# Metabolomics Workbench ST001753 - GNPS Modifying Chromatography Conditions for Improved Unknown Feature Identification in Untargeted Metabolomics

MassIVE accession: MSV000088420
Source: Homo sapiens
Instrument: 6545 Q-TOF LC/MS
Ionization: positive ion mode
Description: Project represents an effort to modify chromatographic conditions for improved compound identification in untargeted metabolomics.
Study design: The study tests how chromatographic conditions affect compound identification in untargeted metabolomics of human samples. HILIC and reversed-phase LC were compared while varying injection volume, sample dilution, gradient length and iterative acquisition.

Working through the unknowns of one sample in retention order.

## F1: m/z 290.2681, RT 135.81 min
71.0843: 19 = C5H11+ / 86.0593: 15 = C4H8NO+ / 102.0533: 17 / 118.0844: 15 / 122.0817: 28 = C4H12NO3+ / 232.2137: 18 / 242.2464: 88 = C15H32NO+ / 254.1890: 16 / 272.2618: 15 / 290.2692: 100 = precursor
Assignment: Ion C16H36NO3+, likely [M+H]+ of C16H35NO3; structure open.

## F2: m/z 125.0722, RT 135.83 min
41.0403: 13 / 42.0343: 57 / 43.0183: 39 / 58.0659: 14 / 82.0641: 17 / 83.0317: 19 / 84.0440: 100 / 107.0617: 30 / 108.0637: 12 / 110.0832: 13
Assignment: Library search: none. Formula: undetermined. Neutral losses: H2O to 107.0617. By mass alone: 84.0440 C4H6NO+, 58.0659 C3H8N+, 43.0183 C2H3O+, 42.0343 C2H4N+. Often a marker: 84.0440 (glutamate or glutamine fragment); isomers are possible.

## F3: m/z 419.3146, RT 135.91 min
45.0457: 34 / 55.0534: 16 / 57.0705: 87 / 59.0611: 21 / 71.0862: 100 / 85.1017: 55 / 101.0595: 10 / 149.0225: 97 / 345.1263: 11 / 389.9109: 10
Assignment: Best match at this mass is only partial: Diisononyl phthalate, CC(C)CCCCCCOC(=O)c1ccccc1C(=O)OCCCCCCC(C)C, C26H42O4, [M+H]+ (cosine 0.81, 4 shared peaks). Formula: undetermined. By mass alone: 85.1017 C6H13+, 71.0862 C5H11+, 59.0611 C2H7N2+, 57.0705 C4H9+, 55.0534 C4H7+.

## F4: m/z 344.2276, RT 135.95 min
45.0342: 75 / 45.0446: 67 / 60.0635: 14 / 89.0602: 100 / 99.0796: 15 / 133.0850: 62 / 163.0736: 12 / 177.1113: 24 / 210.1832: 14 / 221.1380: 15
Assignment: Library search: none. Formula: undetermined. By mass alone: 89.0602 C4H9O2+, 45.0342 C2H5O+. Often a marker: 89.0602 (polyethylene glycol unit); isomers are possible.

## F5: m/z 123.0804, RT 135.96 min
41.0389: 30 = C3H5+ / 43.0181: 51 = C2H3O+ / 45.0342: 20 = C2H5O+ / 54.0352: 9 / 55.0521: 14 / 67.0489: 7 / 80.0580: 22 / 95.0853: 44 = C7H11+ / 108.0567: 39 = C7H8O+• / 123.0796: 100 = precursor
Assignment: Ion C8H11O+, likely [M+H]+ of C8H10O; structure open.
Structure candidates for C8H10O [M+H]+, most likely first: 2,3,4-trimethylcyclopenta-2,4-dien-1-one, CC1=CC(=O)C(C)=C1C 14%; 2-propan-2-ylcyclopenta-2,4-dien-1-one, CC(C)C1=CC=CC1=O 11%; 2,6-dimethylcyclohexa-2,4-dien-1-one, CC1=CC=CC(C)C1=O 8%; not listed 67%

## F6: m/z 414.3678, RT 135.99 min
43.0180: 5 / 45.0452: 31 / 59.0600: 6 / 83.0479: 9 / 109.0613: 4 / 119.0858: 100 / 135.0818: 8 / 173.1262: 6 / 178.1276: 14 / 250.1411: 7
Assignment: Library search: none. Ranked ion formulas (unconfirmed): C23H48N3O3+ (63% of fragment height). By mass alone: 119.0858 C9H11+, 59.0600 C2H7N2+, 43.0180 C2H3O+.

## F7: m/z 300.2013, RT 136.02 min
45.0343: 80 = C2H5O+ / 61.0287: 5 = C2H5O2+ / 69.0698: 13 = C5H9+ / 85.0653: 6 = C5H9O+ / 88.0742: 7 / 89.0601: 100 = C4H9O2+ (*CCOCCO) / 133.0858: 20 = C6H13O3+ (*CCOCCOCCO) / 177.1172: 11 / 192.1686: 11 / 239.1449: 14
Assignment: Likely Hexaethylene glycol, OCCOCCOCCOCCOCCOCCO (C12H26O7, [M+NH4]+).
Structure candidates for C12H26O7 [M+NH4]+, most likely first: Hexaethylene glycol, OCCOCCOCCOCCOCCOCCO 88%; not listed 12%

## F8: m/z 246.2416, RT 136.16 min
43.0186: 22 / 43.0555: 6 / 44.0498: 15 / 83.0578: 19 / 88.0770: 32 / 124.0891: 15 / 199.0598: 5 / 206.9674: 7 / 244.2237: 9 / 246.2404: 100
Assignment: Ion formula probably C14H32NO2+.

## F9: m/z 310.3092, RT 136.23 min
43.0190: 39 = C2H3O+ / 55.0546: 60 = C4H7+ / 57.0698: 100 = C4H9+ / 69.0689: 36 = C5H9+ / 83.0863: 64 = C6H11+ / 95.0858: 59 = C7H11+ / 97.1021: 67 = C7H13+ / 121.1026: 43 / 128.1091: 42 / 193.1002: 36
Assignment: Ion formula probably C20H40NO+.

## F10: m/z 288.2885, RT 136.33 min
41.0395: 11 = C3H5+ / 43.0186: 11 = C2H3O+ / 57.0697: 10 = C4H9+ / 71.0838: 10 / 88.0738: 7 / 106.0859: 34 = C4H12NO2+ / 116.0701: 7 / 228.1991: 6 / 254.2041: 7 / 288.2880: 100 = precursor
Assignment: Ion formula C17H38NO2+; adduct and structure open.
Structure candidates for C17H34O2 [M+NH4]+, most likely first: Methyl hexadecanoate, CCCCCCCCCCCCCCCC(=O)OC 29%; FA 17:0, CCCCCCCCCCCCCCCCC(=O)O 10%; not listed 61%

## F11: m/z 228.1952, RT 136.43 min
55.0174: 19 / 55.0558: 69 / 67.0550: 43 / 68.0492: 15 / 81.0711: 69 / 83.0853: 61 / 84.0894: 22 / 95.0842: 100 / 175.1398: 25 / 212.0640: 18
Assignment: Ion formula C13H26NO2+; adduct and structure open. This scan alone may not settle the call.

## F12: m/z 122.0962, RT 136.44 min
42.0341: 7 = C2H4N+ / 53.0384: 14 = C4H5+ / 79.0526: 7 / 81.0715: 7 / 93.0688: 8 = C7H9+ / 94.0386: 17 / 95.0411: 23 / 106.0633: 6 / 107.0728: 23 = C7H9N+• / 122.0961: 100 = precursor
Assignment: Ion formula C8H12N+; adduct and structure open.

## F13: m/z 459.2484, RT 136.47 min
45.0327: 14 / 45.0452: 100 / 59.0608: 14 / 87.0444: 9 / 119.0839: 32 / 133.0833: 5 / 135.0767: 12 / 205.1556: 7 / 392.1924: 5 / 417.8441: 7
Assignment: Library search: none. Formula: undetermined. By mass alone: 87.0444 C4H7O2+, 59.0608 C2H7N2+, 45.0327 C2H5O+.

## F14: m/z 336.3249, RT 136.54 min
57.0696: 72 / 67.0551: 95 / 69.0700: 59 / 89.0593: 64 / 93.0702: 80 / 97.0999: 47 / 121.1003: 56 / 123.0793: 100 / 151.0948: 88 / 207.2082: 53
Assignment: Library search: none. Formula: undetermined. By mass alone: 97.0999 C7H13+, 93.0702 C7H9+, 89.0593 C4H9O2+, 69.0700 C5H9+, 67.0551 C5H7+, 57.0696 C4H9+. Often a marker: 89.0593 (polyethylene glycol unit); isomers are possible.

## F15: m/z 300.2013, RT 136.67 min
45.0343: 100 = C2H5O+ / 87.0448: 9 = C4H7O2+ / 88.0455: 8 / 89.0604: 51 = C4H9O2+ (*CCOCCO) / 90.0636: 9 / 95.0863: 10 = C7H11+ / 133.0848: 10 = C6H13O3+ (*CCOCCOCCO) / 135.1131: 11 / 210.1826: 7 / 238.1776: 8
Assignment: Likely Hexaethylene glycol, OCCOCCOCCOCCOCCOCCO (C12H26O7, [M+NH4]+).
Structure candidates for C12H26O7 [M+NH4]+, most likely first: Hexaethylene glycol, OCCOCCOCCOCCOCCOCCO 86%; not listed 14%
